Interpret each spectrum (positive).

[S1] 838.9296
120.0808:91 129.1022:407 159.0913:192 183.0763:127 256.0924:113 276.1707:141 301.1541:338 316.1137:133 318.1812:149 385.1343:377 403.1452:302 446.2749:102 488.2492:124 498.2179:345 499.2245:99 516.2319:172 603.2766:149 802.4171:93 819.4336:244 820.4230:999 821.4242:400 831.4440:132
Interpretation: Fragments with one fitting formula: 129.1022 C6H13N2O+, 120.0808 C8H10N+. Observed at 8.4 min.

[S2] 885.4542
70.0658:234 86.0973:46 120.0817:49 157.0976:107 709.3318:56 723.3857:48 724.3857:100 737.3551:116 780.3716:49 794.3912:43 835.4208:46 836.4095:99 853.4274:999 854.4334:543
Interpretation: Fragments with one fitting formula: 157.0976 C7H13N2O2+, 70.0658 C4H8N+. Observed at 8.4 min.

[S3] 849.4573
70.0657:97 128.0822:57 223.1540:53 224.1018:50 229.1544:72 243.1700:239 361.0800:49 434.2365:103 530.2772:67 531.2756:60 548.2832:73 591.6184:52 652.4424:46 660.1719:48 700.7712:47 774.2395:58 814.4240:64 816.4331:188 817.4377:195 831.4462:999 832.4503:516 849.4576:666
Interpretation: Fragments with one fitting formula: 128.0822 C5H10N3O+, 70.0657 C4H8N+. Observed at 8.4 min.

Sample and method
Organism or sample type: Theonella swinhoei
Instrument: Q Exactive
Preparation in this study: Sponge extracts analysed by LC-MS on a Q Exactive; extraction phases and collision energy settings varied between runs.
Material: sponge tissue
Data set: Theonella swinhoei (white chemotype)
